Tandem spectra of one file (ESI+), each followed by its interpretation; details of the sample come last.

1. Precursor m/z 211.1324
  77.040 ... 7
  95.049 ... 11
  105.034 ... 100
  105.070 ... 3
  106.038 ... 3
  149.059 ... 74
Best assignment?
Likely formula C12H18O3 ([M+H]+, ion C12H19O3+). Estimated probability 0.84. RT 297 s.
Annotated peaks: 95.049: C6H7O+; 105.034: C7H5O+; 149.059: C9H9O2+ (C3H10O lost)

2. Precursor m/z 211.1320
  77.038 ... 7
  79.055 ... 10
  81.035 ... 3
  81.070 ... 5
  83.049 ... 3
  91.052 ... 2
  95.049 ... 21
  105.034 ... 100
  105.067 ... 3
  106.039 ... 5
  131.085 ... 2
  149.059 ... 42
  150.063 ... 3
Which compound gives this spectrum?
Best ion formula, uncertain: C12H19O3+. A better scan would help confirm this. Estimated probability 0.56. RT 300 s.
Annotated peaks: 77.038: C6H5+; 79.055: C6H7+; 81.070: C6H9+; 95.049: C6H7O+; 105.034: C7H5O+

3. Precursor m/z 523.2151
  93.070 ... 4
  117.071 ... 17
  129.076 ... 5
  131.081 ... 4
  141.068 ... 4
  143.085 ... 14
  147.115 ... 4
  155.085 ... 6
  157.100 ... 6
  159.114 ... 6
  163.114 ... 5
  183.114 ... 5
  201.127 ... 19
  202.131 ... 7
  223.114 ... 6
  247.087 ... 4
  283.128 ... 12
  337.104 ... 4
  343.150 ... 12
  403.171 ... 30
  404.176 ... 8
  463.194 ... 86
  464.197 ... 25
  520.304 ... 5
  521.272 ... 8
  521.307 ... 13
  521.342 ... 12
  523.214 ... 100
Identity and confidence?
Likely formula C24H36O11 ([M+Na]+, ion C24H36NaO11+). Estimated probability 0.88. RT 301 s.
Annotated peaks: 93.070: C7H9+; 117.071: C9H9+; 143.085: C11H11+; 155.085: C12H11+; 223.114: C16H15O+; 343.150: C18H24NaO5+; 403.171: C20H28NaO7+; 463.194: C22H32NaO9+ (C2H4O2 lost); 523.214: C24H36NaO11+ precursor

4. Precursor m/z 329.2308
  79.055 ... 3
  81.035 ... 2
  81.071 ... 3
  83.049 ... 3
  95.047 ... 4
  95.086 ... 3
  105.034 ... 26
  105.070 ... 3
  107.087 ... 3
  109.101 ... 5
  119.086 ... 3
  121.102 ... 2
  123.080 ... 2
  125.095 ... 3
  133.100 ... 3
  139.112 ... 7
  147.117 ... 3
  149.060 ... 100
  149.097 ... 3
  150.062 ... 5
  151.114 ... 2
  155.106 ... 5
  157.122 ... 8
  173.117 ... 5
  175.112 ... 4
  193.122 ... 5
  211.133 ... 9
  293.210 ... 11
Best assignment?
Likely formula C18H32O5 ([M+H]+, ion C18H33O5+). Estimated probability 0.81. RT 301 s.
Annotated peaks: 105.034: C7H5O+; 109.101: C8H13+; 139.112: C9H15O+; 149.060: C9H9O2+; 155.106: C9H15O2+; 157.122: C9H17O2+; 173.117: C9H17O3+; 211.133: C12H19O3+; 293.210: C18H29O3+ (2 H2O lost)

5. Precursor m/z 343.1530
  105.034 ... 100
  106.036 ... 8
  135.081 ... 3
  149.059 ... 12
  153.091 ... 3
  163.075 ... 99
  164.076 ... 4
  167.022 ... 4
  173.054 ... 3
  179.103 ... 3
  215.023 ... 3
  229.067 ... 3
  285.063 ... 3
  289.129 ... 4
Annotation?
[M+H]+ of C20H22O5; best candidate, uncertain: Di(propylene glycol) dibenzoate, CC(COCC(C)OC(=O)c1ccccc1)OC(=O)c1ccccc1. Class: Benzene and substituted derivatives. Estimated probability 0.59. RT 302 s.
Candidates for C20H22O5 [M+H]+, with the chance of each: Di(propylene glycol) dibenzoate, CC(COCC(C)OC(=O)c1ccccc1)OC(=O)c1ccccc1 (0.59); 2-(2-benzoyloxypropoxy)propyl benzoate, CC(COC(=O)c1ccccc1)OCC(C)OC(=O)c1ccccc1 (0.11); 3-(3-benzoyloxypropoxy)propyl benzoate, O=C(OCCCOCCCOC(=O)c1ccccc1)c1ccccc1 (0.10); 2-(1-benzoyloxypropan-2-yloxy)propyl benzoate, CC(COC(=O)c1ccccc1)OC(C)COC(=O)c1ccccc1 (0.09); something else (0.11)
Annotated peaks: 105.034: C7H5O+; 149.059: C9H9O2+; 163.075: C10H11O2+

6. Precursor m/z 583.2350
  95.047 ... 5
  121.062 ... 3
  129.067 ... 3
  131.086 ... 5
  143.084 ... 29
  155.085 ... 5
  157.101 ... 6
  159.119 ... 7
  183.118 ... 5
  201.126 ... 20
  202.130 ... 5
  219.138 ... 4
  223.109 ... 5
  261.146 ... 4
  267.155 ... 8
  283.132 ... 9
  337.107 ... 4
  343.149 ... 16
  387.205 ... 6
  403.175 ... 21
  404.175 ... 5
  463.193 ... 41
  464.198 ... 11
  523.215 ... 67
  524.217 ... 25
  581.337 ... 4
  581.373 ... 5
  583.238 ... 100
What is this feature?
Best ion formula, uncertain: C26H40NaO13+. Estimated probability 0.58. RT 303 s.
Annotated peaks: 95.047: C4H8NaO+; 121.062: C6H10NaO+; 131.086: C10H11+; 155.085: C12H11+; 157.101: C12H13+; 183.118: C14H15+; 201.126: C12H18NaO+; 223.109: C14H16NaO+; 261.146: C14H22NaO3+; 267.155: C13H24NaO4+; 387.205: C19H31O8+; 403.175: C20H28NaO7+; 463.193: C22H32NaO9+; 523.215: C24H36NaO11+ (C2H4O2 lost); 583.238: C26H40NaO13+ precursor

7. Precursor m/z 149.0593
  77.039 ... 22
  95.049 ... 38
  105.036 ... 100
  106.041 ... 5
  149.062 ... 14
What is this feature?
Composition C9H9O2+; not identified further. Some main peaks are unassigned, so the spectrum may be mixed. RT 303 s.

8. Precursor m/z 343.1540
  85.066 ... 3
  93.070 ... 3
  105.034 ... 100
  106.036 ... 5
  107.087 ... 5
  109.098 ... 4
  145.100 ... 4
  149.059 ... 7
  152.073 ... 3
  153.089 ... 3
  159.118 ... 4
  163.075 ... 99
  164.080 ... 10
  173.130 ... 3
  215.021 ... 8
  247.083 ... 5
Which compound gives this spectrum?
[M+H]+ of C20H22O5; best candidate, uncertain: Di(propylene glycol) dibenzoate, CC(COCC(C)OC(=O)c1ccccc1)OC(=O)c1ccccc1. Class: Benzene and substituted derivatives. Estimated probability 0.59. RT 304 s.
Candidates for C20H22O5 [M+H]+, with the chance of each: Di(propylene glycol) dibenzoate, CC(COCC(C)OC(=O)c1ccccc1)OC(=O)c1ccccc1 (0.59); 2-(2-benzoyloxypropoxy)propyl benzoate, CC(COC(=O)c1ccccc1)OCC(C)OC(=O)c1ccccc1 (0.11); 3-(3-benzoyloxypropoxy)propyl benzoate, O=C(OCCCOCCCOC(=O)c1ccccc1)c1ccccc1 (0.10); 2-(1-benzoyloxypropan-2-yloxy)propyl benzoate, CC(COC(=O)c1ccccc1)OC(C)COC(=O)c1ccccc1 (0.09); something else (0.11)
Annotated peaks: 105.034: C7H5O+; 107.087: C8H11+; 149.059: C9H9O2+; 159.118: C12H15+; 163.075: C10H11O2+

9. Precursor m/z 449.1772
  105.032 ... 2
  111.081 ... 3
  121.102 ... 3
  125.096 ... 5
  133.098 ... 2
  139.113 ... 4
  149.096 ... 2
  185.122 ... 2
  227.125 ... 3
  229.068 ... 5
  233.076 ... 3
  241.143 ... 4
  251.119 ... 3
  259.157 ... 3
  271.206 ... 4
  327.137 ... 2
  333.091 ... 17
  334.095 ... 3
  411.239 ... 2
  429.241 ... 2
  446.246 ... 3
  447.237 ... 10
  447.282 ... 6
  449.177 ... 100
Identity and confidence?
Best ion formula, uncertain: C21H30NaO9+. A better scan would help confirm this. RT 305 s.

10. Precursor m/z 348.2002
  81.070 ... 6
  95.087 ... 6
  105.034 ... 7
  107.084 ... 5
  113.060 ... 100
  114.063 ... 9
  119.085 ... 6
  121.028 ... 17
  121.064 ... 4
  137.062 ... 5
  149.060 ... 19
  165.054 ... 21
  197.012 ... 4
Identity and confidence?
Likely Tetraethylene glycol dimethacrylate, C=C(C)C(=O)OCCOCCOCCOCCOC(=O)C(=C)C (C16H26O7, [M+NH4]+). Estimated probability 0.75. RT 312 s.
Candidates for C16H26O7 [M+NH4]+, with the chance of each: Tetraethylene glycol dimethacrylate, C=C(C)C(=O)OCCOCCOCCOCCOC(=O)C(=C)C (0.75); something else (0.25)
Annotated peaks: 81.070: C6H9+; 95.087: C7H11+; 105.034: C7H5O+; 113.060: C6H9O2+ (piece *CCOC(=O)C(=C)C); 119.085: C9H11+; 121.028: C7H5O2+; 149.060: C9H9O2+; 165.054: C9H9O3+

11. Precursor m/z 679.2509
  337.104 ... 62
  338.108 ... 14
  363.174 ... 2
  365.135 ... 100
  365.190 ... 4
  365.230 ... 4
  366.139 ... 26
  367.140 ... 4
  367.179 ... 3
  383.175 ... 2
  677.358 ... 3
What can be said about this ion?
Formula candidates: C29H43O18+ (94% of fragment height). RT 312 s.

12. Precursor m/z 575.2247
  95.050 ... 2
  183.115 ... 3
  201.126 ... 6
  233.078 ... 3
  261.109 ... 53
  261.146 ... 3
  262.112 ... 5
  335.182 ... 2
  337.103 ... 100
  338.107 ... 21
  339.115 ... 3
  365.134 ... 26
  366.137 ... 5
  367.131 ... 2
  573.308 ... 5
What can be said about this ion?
Best ion formula, uncertain: C31H36NaO9+. Estimated probability 0.60. RT 313 s.
Annotated peaks: 261.109: C13H18NaO4+; 337.103: C18H18NaO5+; 365.134: C20H22NaO5+

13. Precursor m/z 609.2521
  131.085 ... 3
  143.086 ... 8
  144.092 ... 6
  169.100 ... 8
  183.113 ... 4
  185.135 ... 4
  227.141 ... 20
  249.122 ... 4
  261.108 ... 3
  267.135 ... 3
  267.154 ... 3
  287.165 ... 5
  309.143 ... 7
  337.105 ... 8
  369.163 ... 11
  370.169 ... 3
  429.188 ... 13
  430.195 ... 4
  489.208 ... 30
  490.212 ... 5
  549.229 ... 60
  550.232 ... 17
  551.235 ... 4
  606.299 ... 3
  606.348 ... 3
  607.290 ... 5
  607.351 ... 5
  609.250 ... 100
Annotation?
Likely formula C28H42O13 ([M+Na]+, ion C28H42NaO13+). Estimated probability 0.73. RT 316 s.
Annotated peaks: 143.086: C11H11+; 185.135: C14H17+; 227.141: C14H20NaO+; 267.135: C16H20NaO2+; 429.188: C22H30NaO7+; 489.208: C24H34NaO9+; 549.229: C26H38NaO11+ (C2H4O2 lost); 609.250: C28H42NaO13+ precursor

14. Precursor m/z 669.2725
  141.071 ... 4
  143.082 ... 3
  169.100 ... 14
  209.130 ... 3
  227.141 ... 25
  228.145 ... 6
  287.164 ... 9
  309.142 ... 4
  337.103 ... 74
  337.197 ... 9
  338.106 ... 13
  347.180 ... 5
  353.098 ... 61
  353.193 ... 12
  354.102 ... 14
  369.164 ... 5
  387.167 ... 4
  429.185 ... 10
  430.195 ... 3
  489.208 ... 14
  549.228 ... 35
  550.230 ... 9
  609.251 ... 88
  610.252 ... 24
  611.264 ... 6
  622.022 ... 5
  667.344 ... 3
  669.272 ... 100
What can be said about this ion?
Best ion formula, uncertain: C30H46NaO15+. Estimated probability 0.69. RT 317 s.
Annotated peaks: 141.071: C11H9+; 227.141: C14H20NaO+; 489.208: C24H34NaO9+; 549.228: C26H38NaO11+; 609.251: C28H42NaO13+ (C2H4O2 lost); 611.264: C28H44NaO13+ (C2H2O2 lost); 669.272: C30H46NaO15+ precursor

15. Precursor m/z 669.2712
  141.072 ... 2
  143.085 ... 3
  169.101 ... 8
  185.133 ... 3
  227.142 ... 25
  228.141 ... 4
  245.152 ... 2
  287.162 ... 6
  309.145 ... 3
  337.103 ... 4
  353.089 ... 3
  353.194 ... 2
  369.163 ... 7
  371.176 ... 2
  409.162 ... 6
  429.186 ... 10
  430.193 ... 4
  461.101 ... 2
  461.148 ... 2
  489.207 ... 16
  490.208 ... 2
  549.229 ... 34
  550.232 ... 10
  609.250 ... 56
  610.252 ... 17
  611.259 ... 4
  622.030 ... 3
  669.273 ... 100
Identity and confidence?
Best ion formula, uncertain: C30H46NaO15+. A better scan would help confirm this. Estimated probability 0.65. RT 319 s.
Annotated peaks: 169.101: C13H13+; 185.133: C14H17+; 245.152: C14H22NaO2+; 287.162: C16H24NaO3+; 309.145: C18H22NaO3+; 353.089: C16H17O9+; 429.186: C22H30NaO7+; 489.207: C24H34NaO9+; 549.229: C26H38NaO11+; 609.250: C28H42NaO13+ (C2H4O2 lost); 669.273: C30H46NaO15+ precursor

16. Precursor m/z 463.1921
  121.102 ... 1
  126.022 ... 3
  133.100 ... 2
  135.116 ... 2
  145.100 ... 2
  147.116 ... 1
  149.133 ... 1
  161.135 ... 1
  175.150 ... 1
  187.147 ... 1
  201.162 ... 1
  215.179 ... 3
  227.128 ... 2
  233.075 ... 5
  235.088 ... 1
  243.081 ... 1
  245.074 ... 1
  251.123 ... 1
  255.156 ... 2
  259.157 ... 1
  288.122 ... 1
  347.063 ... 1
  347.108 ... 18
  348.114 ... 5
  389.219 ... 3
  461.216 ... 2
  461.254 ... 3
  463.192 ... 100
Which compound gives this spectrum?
Best ion formula, uncertain: C22H32NaO9+. A better scan would help confirm this. RT 322 s.

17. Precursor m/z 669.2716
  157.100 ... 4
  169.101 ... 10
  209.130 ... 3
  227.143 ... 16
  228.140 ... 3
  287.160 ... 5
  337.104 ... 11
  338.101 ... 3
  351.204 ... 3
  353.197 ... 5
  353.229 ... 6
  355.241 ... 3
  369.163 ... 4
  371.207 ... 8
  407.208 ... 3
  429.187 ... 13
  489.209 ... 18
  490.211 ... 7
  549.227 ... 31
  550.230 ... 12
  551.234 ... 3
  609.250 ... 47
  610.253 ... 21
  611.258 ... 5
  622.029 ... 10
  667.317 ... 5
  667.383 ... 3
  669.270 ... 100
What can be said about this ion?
Likely formula C30H46O15 ([M+Na]+, ion C30H46NaO15+). A better scan would help confirm this. Estimated probability 0.70. RT 324 s.
Annotated peaks: 169.101: C13H13+; 351.204: C16H31O8+; 429.187: C22H30NaO7+; 489.209: C24H34NaO9+; 609.250: C28H42NaO13+ (C2H4O2 lost); 669.270: C30H46NaO15+ precursor

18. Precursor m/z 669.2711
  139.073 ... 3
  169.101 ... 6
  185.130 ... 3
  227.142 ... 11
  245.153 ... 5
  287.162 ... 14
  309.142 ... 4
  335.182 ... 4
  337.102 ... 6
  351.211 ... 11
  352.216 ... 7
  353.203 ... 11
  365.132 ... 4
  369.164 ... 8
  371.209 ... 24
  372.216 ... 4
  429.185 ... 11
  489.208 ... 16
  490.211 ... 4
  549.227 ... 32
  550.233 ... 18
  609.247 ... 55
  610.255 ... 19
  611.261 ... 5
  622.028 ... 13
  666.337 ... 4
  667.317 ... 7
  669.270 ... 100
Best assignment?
Mass differences fit C2H4O2 to 609.247, C6H12O6 to 489.208. RT 327 s.

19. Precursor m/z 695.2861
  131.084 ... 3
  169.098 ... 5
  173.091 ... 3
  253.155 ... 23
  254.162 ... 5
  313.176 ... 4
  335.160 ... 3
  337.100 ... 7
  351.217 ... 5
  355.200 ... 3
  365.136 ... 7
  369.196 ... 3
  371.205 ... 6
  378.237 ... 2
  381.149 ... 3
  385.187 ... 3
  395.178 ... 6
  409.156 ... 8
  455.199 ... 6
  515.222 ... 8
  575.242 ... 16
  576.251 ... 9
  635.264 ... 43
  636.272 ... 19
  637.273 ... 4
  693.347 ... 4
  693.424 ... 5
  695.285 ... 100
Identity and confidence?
Best ion formula, uncertain: C32H48NaO15+. Estimated probability 0.58. RT 332 s.
Annotated peaks: 253.155: C16H22NaO+; 313.176: C18H26NaO3+; 335.160: C20H24NaO3+; 355.200: C15H31O9+; 409.156: C13H29O14+; 515.222: C26H36NaO9+; 635.264: C30H44NaO13+ (C2H4O2 lost); 695.285: C32H48NaO15+ precursor

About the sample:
Sample origin: Homo sapiens
Instrument: maXis
Preparation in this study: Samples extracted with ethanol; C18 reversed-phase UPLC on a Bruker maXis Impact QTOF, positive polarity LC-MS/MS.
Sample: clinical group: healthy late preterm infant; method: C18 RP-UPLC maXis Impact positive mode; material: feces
